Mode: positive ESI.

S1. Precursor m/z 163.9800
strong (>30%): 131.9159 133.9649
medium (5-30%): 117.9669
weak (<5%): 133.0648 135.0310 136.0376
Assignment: Likely inorganic or metal-containing ion. Retention time: 17.2 min.

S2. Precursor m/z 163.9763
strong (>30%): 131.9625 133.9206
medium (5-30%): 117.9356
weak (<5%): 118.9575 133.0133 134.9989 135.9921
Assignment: Likely iron adduct ion: FeC3H8O4+. This scan alone may not settle the call. Retention time: 17.3 min.

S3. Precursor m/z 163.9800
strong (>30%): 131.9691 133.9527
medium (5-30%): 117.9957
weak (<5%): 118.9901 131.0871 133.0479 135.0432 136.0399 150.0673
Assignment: Likely inorganic or metal-containing ion. This scan alone may not settle the call. Retention time: 17.2 min.

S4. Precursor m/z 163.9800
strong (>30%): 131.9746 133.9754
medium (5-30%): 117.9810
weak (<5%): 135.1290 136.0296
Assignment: Likely inorganic or metal-containing ion. This scan alone may not settle the call. Retention time: 17.3 min.

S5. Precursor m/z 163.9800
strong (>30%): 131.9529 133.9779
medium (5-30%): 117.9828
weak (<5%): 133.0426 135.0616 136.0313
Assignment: Likely iron adduct ion: FeC6H6NO+. This scan alone may not settle the call. Retention time: 17.2 min.

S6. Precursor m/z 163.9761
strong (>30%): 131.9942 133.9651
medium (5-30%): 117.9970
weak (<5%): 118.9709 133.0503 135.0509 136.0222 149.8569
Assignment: Likely inorganic or metal-containing ion. This scan alone may not settle the call. Retention time: 17.2 min.

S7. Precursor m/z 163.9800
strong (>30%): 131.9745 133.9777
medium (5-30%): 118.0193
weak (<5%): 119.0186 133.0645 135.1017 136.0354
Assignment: Likely inorganic or metal-containing ion. This scan alone may not settle the call. Retention time: 17.3 min.

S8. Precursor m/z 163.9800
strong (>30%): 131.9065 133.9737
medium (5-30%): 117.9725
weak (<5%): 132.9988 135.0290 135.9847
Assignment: Likely inorganic or metal-containing ion. Retention time: 17.3 min.

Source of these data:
Sample origin: Homo sapiens
Acquired on: LTQ Orbitrap Velos (Thermo Scientific)
Preparation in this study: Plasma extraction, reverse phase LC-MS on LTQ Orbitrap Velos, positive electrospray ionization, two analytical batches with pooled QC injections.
Material: maternal plasma
Title: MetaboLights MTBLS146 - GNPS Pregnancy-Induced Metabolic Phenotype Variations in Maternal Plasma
